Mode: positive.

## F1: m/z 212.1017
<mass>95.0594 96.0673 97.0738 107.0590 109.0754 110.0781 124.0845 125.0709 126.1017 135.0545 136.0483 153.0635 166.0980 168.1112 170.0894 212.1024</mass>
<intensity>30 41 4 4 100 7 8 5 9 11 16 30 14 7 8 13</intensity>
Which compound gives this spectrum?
[M+H]+ of C9H13N3O3, probably N-Acetyl-3-methylhistidine, CC(=O)NC(Cc1cncn1C)C(=O)O. Likely class: Carboxylic acids and derivatives. Estimated probability 0.77. RT = 0.3 min.
Peaks: 95.0594 = C5H7N2+; 109.0754 = C6H9N2+; 124.0845 = C6H10N3+; 125.0709 = C6H9N2O+; 126.1017 = C6H12N3+; 135.0545 = C7H7N2O+; 136.0483 = C6H6N3O+; 153.0635 = C7H9N2O2+; 166.0980 = C8H12N3O+; 168.1112 = C8H14N3O+; 170.0894 = C7H12N3O2+; 212.1024 = C9H14N3O3+ (precursor)
Possible structures for C9H13N3O3 [M+H]+ (probability): 0.77 N-Acetyl-3-methylhistidine, CC(=O)NC(Cc1cncn1C)C(=O)O; 0.03 N-Acetyl-1-methyl-histidine, CC(=O)NC(Cc1cn(C)cn1)C(=O)O; 0.20 none of these

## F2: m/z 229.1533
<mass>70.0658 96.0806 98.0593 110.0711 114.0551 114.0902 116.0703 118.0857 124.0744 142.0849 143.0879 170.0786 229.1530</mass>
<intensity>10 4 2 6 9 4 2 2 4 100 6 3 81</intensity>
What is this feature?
[M]+ of C11H21N2O3; best candidate, uncertain: Tmap, CC(C(=O)N1CCCC1C(=O)[O-])[N+](C)(C)C. Estimated probability 0.68. RT = 0.4 min.
Peaks: 70.0658 = C4H8N+; 96.0806 = C6H10N+; 114.0551 = C5H8NO2+; 114.0902 = C6H12NO+; 142.0849 = C7H12NO2+; 229.1530 = C11H21N2O3+ (precursor)
Possible structures (probability): 0.68 Tmap, CC(C(=O)N1CCCC1C(=O)[O-])[N+](C)(C)C as [M]+; 0.03 C[N+](C)(C)CCC(=O)N1CCCC1C(=O)O as [M]+ (in silico); 0.29 none of these

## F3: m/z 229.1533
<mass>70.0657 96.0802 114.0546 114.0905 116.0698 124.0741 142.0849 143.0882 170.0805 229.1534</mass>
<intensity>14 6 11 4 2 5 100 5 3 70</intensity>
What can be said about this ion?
[M]+ of C11H21N2O3; best candidate, uncertain: Tmap, CC(C(=O)N1CCCC1C(=O)[O-])[N+](C)(C)C. Estimated probability 0.69. RT = 0.4 min.
Peaks: 70.0657 = C4H8N+; 96.0802 = C6H10N+; 114.0546 = C5H8NO2+; 114.0905 = C6H12NO+; 124.0741 = C7H10NO+; 142.0849 = C7H12NO2+; 229.1534 = C11H21N2O3+ (precursor)
Possible structures (probability): 0.69 Tmap, CC(C(=O)N1CCCC1C(=O)[O-])[N+](C)(C)C as [M]+; 0.03 C[N+](C)(C)CCC(=O)N1CCCC1C(=O)O as [M]+ (in silico); 0.28 none of these

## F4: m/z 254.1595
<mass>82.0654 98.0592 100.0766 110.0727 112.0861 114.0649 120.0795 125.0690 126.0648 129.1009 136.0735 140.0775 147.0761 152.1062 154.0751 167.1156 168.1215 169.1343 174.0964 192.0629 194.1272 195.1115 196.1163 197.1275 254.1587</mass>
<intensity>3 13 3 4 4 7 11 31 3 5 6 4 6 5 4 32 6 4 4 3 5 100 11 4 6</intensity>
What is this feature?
Tentatively Verpacamide A, NC(N)=NCCCC1NC(=O)C2CCCN2C1=O or a related isomer (C11H19N5O2, [M+H]+). Estimated probability 0.65. RT = 0.5 min.
Peaks: 98.0592 = C5H8NO+; 114.0649 = C4H8N3O+; 120.0795 = C8H10N+; 129.1009 = C6H13N2O+; 152.1062 = C9H14NO+; 169.1343 = C9H17N2O+; 174.0964 = C5H12N5O2+; 194.1272 = C10H16N3O+; 195.1115 = C10H15N2O2+; 197.1275 = C10H17N2O2+; 254.1587 = C11H20N5O2+ (precursor)
Possible structures for C11H19N5O2 [M+H]+ (probability): 0.65 Verpacamide A, NC(N)=NCCCC1NC(=O)C2CCCN2C1=O; 0.35 none of these

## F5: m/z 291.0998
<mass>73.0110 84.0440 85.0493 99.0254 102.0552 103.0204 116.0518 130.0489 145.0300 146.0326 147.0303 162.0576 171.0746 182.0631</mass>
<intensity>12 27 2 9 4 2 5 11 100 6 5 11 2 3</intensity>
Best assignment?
[M+H]+ of C11H18N2O5S; best candidate, uncertain: CC=CSCC(NC(=O)CCC(N)C(=O)O)C(=O)O. Likely class: Carboxylic acids and derivatives. Estimated probability 0.64. RT = 1.2 min.
Peaks: 73.0110 = C3H5S+; 84.0440 = C4H6NO+; 99.0254 = C5H7S+; 116.0518 = C5H10NS+; 130.0489 = C5H8NO3+; 145.0300 = C6H9O2S+; 162.0576 = C6H12NO2S+
Possible structures for C11H18N2O5S [M+H]+ (probability): 0.64 CC=CSCC(NC(=O)CCC(N)C(=O)O)C(=O)O; 0.36 none of these

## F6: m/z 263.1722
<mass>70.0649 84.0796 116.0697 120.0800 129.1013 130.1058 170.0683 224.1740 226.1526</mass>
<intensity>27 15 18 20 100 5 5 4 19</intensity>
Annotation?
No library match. Candidate ion formulas, none certain: C15H23N2O2+ (72% of fragment height). Low-mass fragments fit 116.0697 C5H10NO2+, 84.0796 C5H10N+, 70.0649 C4H8N+. Commonly read as 70.0649 (proline immonium), though other structures fit. RT = 3.1 min

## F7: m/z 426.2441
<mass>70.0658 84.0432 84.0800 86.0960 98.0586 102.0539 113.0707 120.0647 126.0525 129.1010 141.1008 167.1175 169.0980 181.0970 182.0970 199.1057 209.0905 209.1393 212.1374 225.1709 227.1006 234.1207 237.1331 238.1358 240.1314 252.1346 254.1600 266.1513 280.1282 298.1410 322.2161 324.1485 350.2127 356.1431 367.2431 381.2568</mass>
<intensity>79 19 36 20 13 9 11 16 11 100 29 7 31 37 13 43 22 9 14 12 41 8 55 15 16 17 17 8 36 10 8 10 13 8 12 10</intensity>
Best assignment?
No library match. Formula: undetermined. Low-mass fragments fit 102.0539 C4H8NO2+, 86.0960 C5H12N+, 84.0800 C5H10N+, 70.0658 C4H8N+. Commonly read as 86.0960 (leucine or isoleucine immonium), 84.0800 (lysine or pipecolate immonium), 70.0658 (proline immonium), though other structures fit. RT = 3.4 min

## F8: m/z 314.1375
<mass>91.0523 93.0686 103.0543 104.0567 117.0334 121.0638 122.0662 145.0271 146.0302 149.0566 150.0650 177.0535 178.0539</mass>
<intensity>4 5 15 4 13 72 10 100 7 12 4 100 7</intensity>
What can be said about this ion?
Ion formula C18H20NO4+; adduct and structure open. A better scan would help confirm this. Estimated probability 0.91. RT = 4.5 min.
Peaks: 91.0523 = C7H7+; 93.0686 = C7H9+; 103.0543 = C8H7+; 117.0334 = C8H5O+; 121.0638 = C8H9O+; 145.0271 = C9H5O2+; 177.0535 = C10H9O3+

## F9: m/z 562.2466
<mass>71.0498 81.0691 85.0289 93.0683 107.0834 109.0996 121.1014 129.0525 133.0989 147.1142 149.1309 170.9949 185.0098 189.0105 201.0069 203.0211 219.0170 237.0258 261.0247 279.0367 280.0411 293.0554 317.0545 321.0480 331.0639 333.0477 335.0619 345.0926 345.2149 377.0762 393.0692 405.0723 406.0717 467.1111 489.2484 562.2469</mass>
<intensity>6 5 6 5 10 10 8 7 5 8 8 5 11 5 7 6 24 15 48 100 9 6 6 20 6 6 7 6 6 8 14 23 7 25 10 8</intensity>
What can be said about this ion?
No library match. Formula: undetermined. Low-mass fragments fit 121.1014 C9H13+, 85.0289 C4H5O2+. RT = 5.0 min

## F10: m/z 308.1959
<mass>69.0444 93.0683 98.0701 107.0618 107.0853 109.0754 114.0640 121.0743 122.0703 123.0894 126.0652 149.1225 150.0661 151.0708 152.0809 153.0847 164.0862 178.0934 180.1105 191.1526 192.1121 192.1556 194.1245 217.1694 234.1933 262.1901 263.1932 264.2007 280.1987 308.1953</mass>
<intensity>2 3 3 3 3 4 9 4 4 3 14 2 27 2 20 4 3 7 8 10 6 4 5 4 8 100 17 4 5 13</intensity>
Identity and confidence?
Ion C16H26N3O3+, likely [M+H]+ of C16H25N3O3; structure open. Estimated probability 0.83. RT = 5.2 min.
Peaks: 109.0754 = C6H9N2+; 114.0640 = C4H8N3O+; 126.0652 = C5H8N3O+; 150.0661 = C7H8N3O+; 152.0809 = C7H10N3O+; 180.1105 = C9H14N3O+; 191.1526 = C12H19N2+; 192.1121 = C10H14N3O+; 217.1694 = C14H21N2+; 234.1933 = C14H24N3+; 262.1901 = C15H24N3O+; 280.1987 = C15H26N3O2+; 308.1953 = C16H26N3O3+ (precursor)

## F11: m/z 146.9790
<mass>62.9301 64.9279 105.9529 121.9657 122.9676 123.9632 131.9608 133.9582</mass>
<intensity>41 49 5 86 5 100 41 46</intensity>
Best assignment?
Likely inorganic or metal-containing ion. Estimated probability 0.80. RT = 9.7 min

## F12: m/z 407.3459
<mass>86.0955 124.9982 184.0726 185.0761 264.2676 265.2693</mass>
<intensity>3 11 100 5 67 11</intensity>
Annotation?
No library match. Candidate ion formulas, none certain: C21H47N2O5+ (76% of fragment height). RT = 9.7 min

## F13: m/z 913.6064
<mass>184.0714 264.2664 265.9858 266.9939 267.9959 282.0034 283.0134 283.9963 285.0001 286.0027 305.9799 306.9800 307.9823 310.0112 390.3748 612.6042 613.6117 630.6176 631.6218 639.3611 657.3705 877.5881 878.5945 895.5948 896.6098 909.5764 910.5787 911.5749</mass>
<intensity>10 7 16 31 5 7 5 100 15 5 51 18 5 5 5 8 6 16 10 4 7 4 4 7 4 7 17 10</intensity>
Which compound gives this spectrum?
Best ion formula, uncertain: C50H92KNaO8P+. This ion alone may not settle the call. RT = 10.0 min

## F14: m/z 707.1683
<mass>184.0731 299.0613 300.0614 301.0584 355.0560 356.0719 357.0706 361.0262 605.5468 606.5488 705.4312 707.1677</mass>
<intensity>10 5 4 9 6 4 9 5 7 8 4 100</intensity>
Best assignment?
Likely siloxane background ion. A better scan would help confirm this. Estimated probability 0.93. RT = 10.1 min

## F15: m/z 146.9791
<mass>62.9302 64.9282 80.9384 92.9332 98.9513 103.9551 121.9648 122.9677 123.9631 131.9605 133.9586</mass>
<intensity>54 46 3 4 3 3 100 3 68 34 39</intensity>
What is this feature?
Likely inorganic or metal-containing ion. Estimated probability 0.80. RT = 10.2 min

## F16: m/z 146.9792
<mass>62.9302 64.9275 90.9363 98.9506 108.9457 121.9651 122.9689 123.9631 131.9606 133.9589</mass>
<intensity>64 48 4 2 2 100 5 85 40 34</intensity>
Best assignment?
Likely inorganic or metal-containing ion. Estimated probability 0.80. RT = 10.7 min

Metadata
Source given for the study: food metagenome
MS platform: maXis
Sample: setting: solid material, frozen; method: C18 reverse phase UHPLC, ESI positive, Bruker maXis impact HD; material: Chicken_NS_as_to_part_roasted_broiled_or_baked_NS_as_to_skin_eaten; extract: ethanol-water (19:1)
Study: GFOP - Food - Beverage - Data set 1
Keywords: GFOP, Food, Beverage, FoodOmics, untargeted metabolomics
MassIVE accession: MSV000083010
